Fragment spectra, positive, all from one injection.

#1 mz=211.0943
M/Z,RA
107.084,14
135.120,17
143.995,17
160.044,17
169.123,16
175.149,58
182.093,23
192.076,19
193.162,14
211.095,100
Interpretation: Best ion formula, uncertain: C9H16NaO4+. This scan alone may not settle the call. tR 197 s.

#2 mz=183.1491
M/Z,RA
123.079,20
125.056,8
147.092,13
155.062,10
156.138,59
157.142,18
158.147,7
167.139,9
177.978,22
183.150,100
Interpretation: Best ion formula, uncertain: C10H19N2O+. tR 203 s.

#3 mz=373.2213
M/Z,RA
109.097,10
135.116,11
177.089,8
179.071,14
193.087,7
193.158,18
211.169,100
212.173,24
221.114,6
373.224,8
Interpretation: [M+H]+ of C19H32O7; a weak lead is CC1=C(CCC(C)OC2OC(CO)C(O)C(O)C2O)C(C)(C)CC(=O)C1 or something close to it. Class: Fatty Acyls. tR 196 s.
Possible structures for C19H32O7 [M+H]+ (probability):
  CC1=C(CCC(C)OC2OC(CO)C(O)C(O)C2O)C(C)(C)CC(=O)C1, p=0.51
  something else, p=0.49
Fragment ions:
  135.116 = C10H15+
  179.071 = C10H11O3+ (C9H22O4 lost)
  193.158 = C13H21O+ (C6H12O6 lost)
  211.169 = C13H23O2+ (C6H10O5 lost)
  373.224 = C19H33O7+ precursor

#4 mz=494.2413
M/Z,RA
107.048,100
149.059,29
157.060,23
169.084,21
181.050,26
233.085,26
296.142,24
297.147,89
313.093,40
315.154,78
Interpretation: The ion is C25H36NO9+. This scan alone may not settle the call. tR 204 s.
Fragment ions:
  107.048 = C7H7O+
  149.059 = C9H9O2+
  181.050 = C9H9O4+
  296.142 = C19H20O3+•
  297.147 = C19H21O3+ (C6H15NO6 lost)
  313.093 = C14H17O8+ (C11H19NO lost)

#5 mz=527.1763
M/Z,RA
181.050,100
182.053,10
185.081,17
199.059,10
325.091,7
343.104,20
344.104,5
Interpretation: [M+H]+ of C24H30O13; a weak lead is COc1cc(C(=O)OCC2OC(Oc3cc(OC)c(OC)c(OC)c3)C(O)C(O)C2O)cc(OC)c1O or something close to it. Class: Tannins. tR 206 s.
Possible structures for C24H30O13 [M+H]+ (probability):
  COc1cc(C(=O)OCC2OC(Oc3cc(OC)c(OC)c(OC)c3)C(O)C(O)C2O)cc(OC)c1O, p=0.12
  COc1cc(OC)c(OC2OC(COC(=O)c3cc(OC)c(O)c(OC)c3)C(O)C(O)C2O)c(OC)c1 (in silico), p=0.04
  something else, p=0.84
Fragment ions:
  181.050 = C9H9O4+
  185.081 = C9H13O4+
  199.059 = C9H11O5+
  325.091 = C15H17O8+
  343.104 = C15H19O9+ (C9H12O4 lost)

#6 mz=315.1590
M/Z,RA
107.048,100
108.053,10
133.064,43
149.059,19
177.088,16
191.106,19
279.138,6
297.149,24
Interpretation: [M+H]+ of C19H22O4; best candidate, uncertain: Platyphyllonol, O=C(CCc1ccc(O)cc1)CC(O)CCc1ccc(O)cc1. Class: Diarylheptanoids. tR 203 s.
Possible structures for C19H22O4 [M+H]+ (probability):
  Platyphyllonol, O=C(CCc1ccc(O)cc1)CC(O)CCc1ccc(O)cc1, p=0.53
  something else, p=0.47
Fragment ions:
  107.048 = C7H7O+
  133.064 = C9H9O+ (C10H14O3 lost)
  149.059 = C9H9O2+ (C10H14O2 lost)
  191.106 = C12H15O2+ (C7H8O2 lost)
  279.138 = C19H19O2+ (2 H2O lost)
  297.149 = C19H21O3+ (H2O lost)

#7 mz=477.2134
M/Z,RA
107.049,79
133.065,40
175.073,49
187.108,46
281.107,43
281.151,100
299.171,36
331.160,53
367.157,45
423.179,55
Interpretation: Best ion formula, uncertain: C25H33O9+. This scan alone may not settle the call. Some main peaks are unassigned, so the spectrum may be mixed. tR 201 s.

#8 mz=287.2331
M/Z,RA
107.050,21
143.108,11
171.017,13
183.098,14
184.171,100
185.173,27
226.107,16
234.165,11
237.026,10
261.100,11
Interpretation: C15H31N2O3+; most likely C15H30N2O3 as [M+H]+. No structure assigned. This scan alone may not settle the call. tR 203 s.
Fragment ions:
  107.050 = C7H7O+ (C8H24N2O2 lost)
  143.108 = C8H15O2+ (C7H16N2O lost)
  184.171 = C11H22NO+ (C4H9NO2 lost)

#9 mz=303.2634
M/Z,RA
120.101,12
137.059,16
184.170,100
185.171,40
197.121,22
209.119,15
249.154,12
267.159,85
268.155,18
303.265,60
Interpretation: Best ion formula, uncertain: C16H35N2O3+. This scan alone may not settle the call. Some main peaks are unassigned, so the spectrum may be mixed. tR 197 s.

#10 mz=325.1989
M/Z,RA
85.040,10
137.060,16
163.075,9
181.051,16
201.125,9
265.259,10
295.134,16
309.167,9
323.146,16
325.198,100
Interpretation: Best ion formula, uncertain: C16H30NaO5+. This scan alone may not settle the call. tR 205 s.

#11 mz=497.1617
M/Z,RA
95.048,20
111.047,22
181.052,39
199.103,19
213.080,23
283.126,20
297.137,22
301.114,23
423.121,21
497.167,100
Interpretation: Best ion formula, uncertain: C23H29O12+. This scan alone may not settle the call. tR 198 s.

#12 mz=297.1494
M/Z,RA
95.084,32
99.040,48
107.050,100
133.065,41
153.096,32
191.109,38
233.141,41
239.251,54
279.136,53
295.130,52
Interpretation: Best ion formula, uncertain: C19H21O3+. Some main peaks are unassigned, so the spectrum may be mixed. tR 204 s.

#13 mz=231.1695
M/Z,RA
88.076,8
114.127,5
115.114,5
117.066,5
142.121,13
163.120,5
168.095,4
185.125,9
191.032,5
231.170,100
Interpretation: Best ion formula, uncertain: C11H23N2O3+. This scan alone may not settle the call. tR 201 s.

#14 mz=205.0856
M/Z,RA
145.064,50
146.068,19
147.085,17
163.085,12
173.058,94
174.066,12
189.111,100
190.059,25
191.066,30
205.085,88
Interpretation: Best ion formula, uncertain: C12H13O3+. tR 196 s.

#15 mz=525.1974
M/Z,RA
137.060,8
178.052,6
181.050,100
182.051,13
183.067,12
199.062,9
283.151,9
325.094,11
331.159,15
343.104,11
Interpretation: Best ion formula, uncertain: C25H33O12+. tR 201 s.
Fragment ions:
  137.060 = C8H9O2+
  181.050 = C9H9O4+
  325.094 = C15H17O8+
  343.104 = C15H19O9+ (C10H14O3 lost)

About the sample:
Organism or sample type: Homo sapiens
Acquired on: maXis
Preparation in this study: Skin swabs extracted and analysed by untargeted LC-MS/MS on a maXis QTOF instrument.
This injection: material: skin swab; clinical group: healthy
Data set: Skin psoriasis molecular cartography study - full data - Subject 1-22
Tags: Skin, Psoriasis
